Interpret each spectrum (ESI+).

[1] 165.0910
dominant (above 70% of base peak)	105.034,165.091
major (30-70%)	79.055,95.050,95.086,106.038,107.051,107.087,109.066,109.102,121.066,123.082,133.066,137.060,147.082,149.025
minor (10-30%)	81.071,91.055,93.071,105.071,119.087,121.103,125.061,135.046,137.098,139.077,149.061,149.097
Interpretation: Composition C10H13O2+; not identified further. Another ion of the same compound would help confirm this. It comes off at 30 s.

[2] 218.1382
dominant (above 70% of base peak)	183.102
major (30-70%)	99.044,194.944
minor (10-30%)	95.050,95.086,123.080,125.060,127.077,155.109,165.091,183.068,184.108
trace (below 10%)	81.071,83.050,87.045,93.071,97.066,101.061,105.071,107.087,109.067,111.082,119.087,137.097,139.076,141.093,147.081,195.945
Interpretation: Ion C10H20NO4+, likely [M+NH4]+ of C10H16O4; structure open. This scan alone may not settle the call. Estimated probability 0.92. It comes off at 76 s.
Assigned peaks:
  m/z 95.086 C7H11+
  m/z 99.044 C5H7O2+
  m/z 125.060 C7H9O2+ loss of C3H11NO2
  m/z 137.097 C9H13O+ loss of CH7NO3
  m/z 139.076 C8H11O2+ loss of C2H9NO2
  m/z 147.081 C10H11O+ loss of H9NO3
  m/z 165.091 C10H13O2+ loss of 2 H2O + NH3
  m/z 183.102 C10H15O3+ loss of H2O + NH3

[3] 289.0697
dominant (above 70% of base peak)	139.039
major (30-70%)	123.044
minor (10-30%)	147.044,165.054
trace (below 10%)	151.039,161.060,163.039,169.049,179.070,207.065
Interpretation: Ion C15H13O6+, likely [M+H]+ of C15H12O6; structure open. Likely class: Flavonoids. Estimated probability 0.80. It comes off at 108 s.
Assigned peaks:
  m/z 123.044 C7H7O2+
  m/z 139.039 C7H7O3+
  m/z 147.044 C9H7O2+
  m/z 161.060 C10H9O2+
  m/z 165.054 C9H9O3+
  m/z 207.065 C11H11O4+ loss of C4H2O2
Ranked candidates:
  O=C1C=CC(C2Oc3cc(O)cc(O)c3CC2O)=CC1=O as [M+H]+: 18%
  Epigallocatechin, Oc1cc(O)c2c(c1)OC(c1cc(O)c(O)c(O)c1)C(O)C2 as [M+H-H2O]+: 5%
  Oc1ccc2c(c1)OC1c3c(O)cc(O)cc3OC2C1O as [M+H]+: 3%
  not listed: 74%

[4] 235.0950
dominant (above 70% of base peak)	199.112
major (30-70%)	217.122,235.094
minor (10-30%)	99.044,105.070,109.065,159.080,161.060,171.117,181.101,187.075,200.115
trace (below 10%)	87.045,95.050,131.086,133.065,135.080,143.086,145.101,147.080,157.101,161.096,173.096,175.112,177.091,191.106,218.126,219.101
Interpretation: Composition C11H16NaO4+; not identified further. Another ion of the same compound would help confirm this. Some main peaks are unassigned, so the spectrum may be mixed. It comes off at 128 s.

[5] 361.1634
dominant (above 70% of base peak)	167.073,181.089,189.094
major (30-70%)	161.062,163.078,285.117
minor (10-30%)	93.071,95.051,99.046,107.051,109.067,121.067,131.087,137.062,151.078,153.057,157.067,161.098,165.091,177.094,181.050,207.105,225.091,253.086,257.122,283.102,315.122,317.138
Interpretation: Best ion formula, uncertain: C20H25O6+. This scan alone may not settle the call. Some main peaks are unassigned, so the spectrum may be mixed. It comes off at 162 s.

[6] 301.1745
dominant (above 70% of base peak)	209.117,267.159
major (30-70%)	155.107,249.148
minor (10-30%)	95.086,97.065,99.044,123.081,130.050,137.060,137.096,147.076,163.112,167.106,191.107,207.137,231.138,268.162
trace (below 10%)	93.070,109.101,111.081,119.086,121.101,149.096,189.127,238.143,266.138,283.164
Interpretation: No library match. No confident formula. Fragments with one fitting formula: 147.076 C5H11N2O3+, 130.050 C5H8NO3+, 119.086 C9H11+, 111.081 C7H11O+, 109.101 C8H13+, 99.044 C5H7O2+, 97.065 C6H9O+, 95.086 C7H11+, 93.070 C7H9+. It comes off at 166 s.

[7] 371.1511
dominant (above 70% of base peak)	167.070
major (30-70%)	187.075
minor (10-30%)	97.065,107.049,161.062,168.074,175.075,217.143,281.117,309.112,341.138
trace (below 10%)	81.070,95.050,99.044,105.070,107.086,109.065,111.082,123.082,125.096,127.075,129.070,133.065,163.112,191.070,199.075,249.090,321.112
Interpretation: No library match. No confident formula. Fragments with one fitting formula: 129.070 C10H9+, 127.075 C7H11O2+, 109.065 C7H9O+, 107.086 C8H11+, 107.049 C7H7O+, 105.070 C8H9+, 99.044 C5H7O2+, 97.065 C6H9O+, 95.050 C6H7O+, 81.070 C6H9+. It comes off at 183 s.

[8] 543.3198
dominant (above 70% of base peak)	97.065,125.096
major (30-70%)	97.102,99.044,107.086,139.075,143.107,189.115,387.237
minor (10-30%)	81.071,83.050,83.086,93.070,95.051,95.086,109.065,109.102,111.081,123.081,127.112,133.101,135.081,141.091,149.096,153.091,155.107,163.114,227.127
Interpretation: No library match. Candidate ion formulas, none certain: C27H48N2O7P+, score 0.25. Fragments with one fitting formula: 127.112 C8H15O+, 111.081 C7H11O+, 109.102 C8H13+, 109.065 C7H9O+, 107.086 C8H11+, 99.044 C5H7O2+, 97.102 C7H13+, 97.065 C6H9O+, 95.086 C7H11+, 93.070 C7H9+, 83.086 C6H11+, 83.050 C5H7O+, 81.071 C6H9+. It comes off at 254 s.

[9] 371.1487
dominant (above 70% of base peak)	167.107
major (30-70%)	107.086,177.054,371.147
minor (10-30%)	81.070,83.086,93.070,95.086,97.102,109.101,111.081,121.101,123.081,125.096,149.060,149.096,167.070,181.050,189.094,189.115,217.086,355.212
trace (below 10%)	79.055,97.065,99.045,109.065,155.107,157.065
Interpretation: Best ion formula, uncertain: C21H23O6+. This scan alone may not settle the call. Estimated probability 0.82. It comes off at 262 s.
Assigned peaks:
  m/z 79.055 C6H7+
  m/z 81.070 C6H9+
  m/z 83.086 C6H11+
  m/z 93.070 C7H9+
  m/z 95.086 C7H11+
  m/z 97.065 C6H9O+
  m/z 97.102 C7H13+
  m/z 99.045 C5H7O2+
  m/z 107.086 C8H11+
  m/z 109.065 C7H9O+
  m/z 109.101 C8H13+
  m/z 111.081 C7H11O+
  m/z 149.060 C9H9O2+
  m/z 155.107 C9H15O2+
  m/z 157.065 C11H9O+
  m/z 167.070 C9H11O3+
  m/z 167.107 C10H15O2+
  m/z 177.054 C10H9O3+
  m/z 181.050 C9H9O4+
  m/z 217.086 C13H13O3+
  m/z 371.147 precursor

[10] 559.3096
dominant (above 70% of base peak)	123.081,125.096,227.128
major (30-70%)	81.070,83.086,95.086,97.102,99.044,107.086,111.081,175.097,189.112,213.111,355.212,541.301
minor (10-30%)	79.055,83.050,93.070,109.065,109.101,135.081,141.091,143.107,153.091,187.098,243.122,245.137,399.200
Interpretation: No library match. Candidate ion formulas, none certain: C27H44N4NaO7+, score 0.12; C26H48NaO11+, score 0.09; C32H47O6S+, score 0.08. Mass differences fit H2O to 541.301. Fragments with one fitting formula: 111.081 C7H11O+, 109.101 C8H13+, 109.065 C7H9O+, 107.086 C8H11+, 99.044 C5H7O2+, 97.102 C7H13+, 95.086 C7H11+, 93.070 C7H9+, 83.086 C6H11+, 83.050 C5H7O+, 81.070 C6H9+, 79.055 C6H7+. It comes off at 270 s.

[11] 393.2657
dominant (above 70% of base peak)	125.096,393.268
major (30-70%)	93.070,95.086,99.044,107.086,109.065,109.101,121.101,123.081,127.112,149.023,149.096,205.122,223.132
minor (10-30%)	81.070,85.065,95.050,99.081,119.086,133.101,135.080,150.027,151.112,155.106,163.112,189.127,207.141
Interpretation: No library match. Candidate ion formulas, none certain: C20H41O5S+, score 0.75. If right, neutral C20H40O5S, [M+H]+. If C20H41O5S+: assigned ions: 207.141 C10H23O2S+, 205.122 C13H17O2+, 189.127 C13H17O+, 163.112 C11H15O+, 155.106 C9H15O2+, 151.112 C10H15O+, 127.112 C8H15O+, 119.086 C9H11+, 109.101 C8H13+, 109.065 C7H9O+, 107.086 C8H11+, 99.081 C6H11O+, 99.044 C5H7O2+, 95.086 C7H11+, 95.050 C6H7O+, 93.070 C7H9+, 85.065 C5H9O+, 81.070 C6H9+. It comes off at 272 s.

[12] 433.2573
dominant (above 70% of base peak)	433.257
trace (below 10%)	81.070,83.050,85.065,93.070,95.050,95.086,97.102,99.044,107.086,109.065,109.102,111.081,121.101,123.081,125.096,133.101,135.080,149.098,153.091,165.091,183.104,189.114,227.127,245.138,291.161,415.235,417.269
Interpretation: Best ion formula, uncertain: C23H38NaO6+. Another ion of the same compound would help confirm this. Estimated probability 0.56. It comes off at 273 s.
Assigned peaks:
  m/z 81.070 C6H9+
  m/z 83.050 C5H7O+
  m/z 85.065 C5H9O+
  m/z 93.070 C7H9+
  m/z 95.050 C6H7O+
  m/z 95.086 C7H11+
  m/z 97.102 C7H13+
  m/z 99.044 C5H7O2+
  m/z 107.086 C8H11+
  m/z 109.065 C7H9O+
  m/z 109.102 C8H13+
  m/z 111.081 C7H11O+
  m/z 165.091 C10H13O2+
  m/z 227.127 C12H19O4+
  m/z 245.138 C12H21O5+
  m/z 433.257 precursor

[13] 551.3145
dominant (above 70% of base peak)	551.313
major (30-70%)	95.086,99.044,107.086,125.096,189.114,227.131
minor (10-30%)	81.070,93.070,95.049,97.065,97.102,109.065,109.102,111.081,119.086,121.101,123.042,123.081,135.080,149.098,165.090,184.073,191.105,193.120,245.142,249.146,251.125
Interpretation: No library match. No confident formula. Fragments with one fitting formula: 119.086 C9H11+, 111.081 C7H11O+, 109.102 C8H13+, 109.065 C7H9O+, 107.086 C8H11+, 99.044 C5H7O2+, 97.102 C7H13+, 97.065 C6H9O+, 95.086 C7H11+, 95.049 C6H7O+, 93.070 C7H9+, 81.070 C6H9+. It comes off at 274 s.

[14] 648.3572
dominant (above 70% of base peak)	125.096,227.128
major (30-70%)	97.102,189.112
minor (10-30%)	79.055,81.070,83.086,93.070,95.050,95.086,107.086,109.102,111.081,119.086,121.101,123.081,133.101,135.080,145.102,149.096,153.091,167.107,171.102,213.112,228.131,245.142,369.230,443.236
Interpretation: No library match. Candidate ion formulas, none certain: C31H54NO13+, score 0.49. Fragments with one fitting formula: 171.102 C9H15O3+, 145.102 C11H13+, 119.086 C9H11+, 111.081 C7H11O+, 109.102 C8H13+, 107.086 C8H11+, 97.102 C7H13+, 95.086 C7H11+, 95.050 C6H7O+, 93.070 C7H9+, 83.086 C6H11+, 81.070 C6H9+, 79.055 C6H7+. It comes off at 277 s.

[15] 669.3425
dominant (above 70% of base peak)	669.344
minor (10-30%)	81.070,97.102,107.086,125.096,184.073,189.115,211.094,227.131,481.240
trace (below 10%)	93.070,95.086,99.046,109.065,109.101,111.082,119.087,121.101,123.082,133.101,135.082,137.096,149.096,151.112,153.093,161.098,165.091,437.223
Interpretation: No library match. No confident formula. Fragments with one fitting formula: 151.112 C10H15O+, 137.096 C9H13O+, 109.101 C8H13+, 109.065 C7H9O+, 107.086 C8H11+, 97.102 C7H13+, 95.086 C7H11+, 93.070 C7H9+, 81.070 C6H9+. It comes off at 284 s.

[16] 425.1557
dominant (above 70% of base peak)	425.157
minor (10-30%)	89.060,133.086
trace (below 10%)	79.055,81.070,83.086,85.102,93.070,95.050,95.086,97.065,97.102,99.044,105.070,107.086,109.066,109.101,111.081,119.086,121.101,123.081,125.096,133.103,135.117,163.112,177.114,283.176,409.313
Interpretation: Best ion formula, uncertain: C22H26NaO7+. Another ion of the same compound would help confirm this. Estimated probability 0.64. It comes off at 303 s.
Assigned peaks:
  m/z 79.055 C6H7+
  m/z 81.070 C6H9+
  m/z 83.086 C6H11+
  m/z 85.102 C6H13+
  m/z 89.060 C4H9O2+
  m/z 93.070 C7H9+
  m/z 95.050 C6H7O+
  m/z 95.086 C7H11+
  m/z 97.065 C6H9O+
  m/z 97.102 C7H13+
  m/z 99.044 C5H7O2+
  m/z 105.070 C8H9+
  m/z 107.086 C8H11+
  m/z 109.101 C8H13+
  m/z 111.081 C7H11O+
  m/z 119.086 C9H11+
  m/z 135.117 C10H15+
  m/z 163.112 C11H15O+
  m/z 425.157 precursor

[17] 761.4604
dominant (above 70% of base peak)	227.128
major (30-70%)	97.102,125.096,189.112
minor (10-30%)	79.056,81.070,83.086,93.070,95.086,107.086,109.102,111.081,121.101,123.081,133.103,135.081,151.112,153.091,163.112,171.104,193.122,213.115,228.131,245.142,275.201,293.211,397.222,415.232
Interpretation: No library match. No confident formula. Fragments with one fitting formula: 151.112 C10H15O+, 111.081 C7H11O+, 109.102 C8H13+, 107.086 C8H11+, 97.102 C7H13+, 95.086 C7H11+, 93.070 C7H9+, 83.086 C6H11+, 81.070 C6H9+. It comes off at 307 s.

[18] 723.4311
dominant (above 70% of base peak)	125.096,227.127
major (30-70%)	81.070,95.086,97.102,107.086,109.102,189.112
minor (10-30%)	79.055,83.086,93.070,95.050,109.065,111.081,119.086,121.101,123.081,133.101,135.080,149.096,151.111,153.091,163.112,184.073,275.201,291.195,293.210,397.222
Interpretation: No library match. Candidate ion formulas, none certain: C39H63O12+, score 0.68. If right, neutral C39H62O12, [M+H]+. If C39H63O12+: fragments: 397.222 C21H33O7+, 293.210 C18H29O3+, 291.195 C18H27O3+, 275.201 C18H27O2+, 227.127 C12H19O4+, 189.112 C9H17O4+, 163.112 C11H15O+, 151.111 C10H15O+, 119.086 C9H11+, 111.081 C7H11O+, 109.102 C8H13+, 109.065 C7H9O+, 107.086 C8H11+, 97.102 C7H13+, 95.086 C7H11+, 95.050 C6H7O+, 93.070 C7H9+, 83.086 C6H11+, 81.070 C6H9+, 79.055 C6H7+. It comes off at 309 s.

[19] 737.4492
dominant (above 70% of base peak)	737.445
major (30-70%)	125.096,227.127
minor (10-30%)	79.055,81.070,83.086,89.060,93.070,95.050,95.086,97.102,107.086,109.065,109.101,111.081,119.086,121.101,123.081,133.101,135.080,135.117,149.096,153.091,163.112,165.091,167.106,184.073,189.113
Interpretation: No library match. Candidate ion formulas, none certain: C40H65O12+, score 0.16. Fragments with one fitting formula: 135.117 C10H15+, 119.086 C9H11+, 111.081 C7H11O+, 109.101 C8H13+, 109.065 C7H9O+, 107.086 C8H11+, 97.102 C7H13+, 95.086 C7H11+, 95.050 C6H7O+, 93.070 C7H9+, 89.060 C4H9O2+, 83.086 C6H11+, 81.070 C6H9+, 79.055 C6H7+. Possible markers: 89.060 (polyethylene glycol unit). It comes off at 309 s.

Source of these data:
Listed for the study as a whole: Homo sapiens, environmental samples
MS platform: Orbitrap (Q-Exactive)
Study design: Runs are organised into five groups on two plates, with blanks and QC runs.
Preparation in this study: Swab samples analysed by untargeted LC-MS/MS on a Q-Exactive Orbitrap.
Sample metadata: material: swab
MassIVE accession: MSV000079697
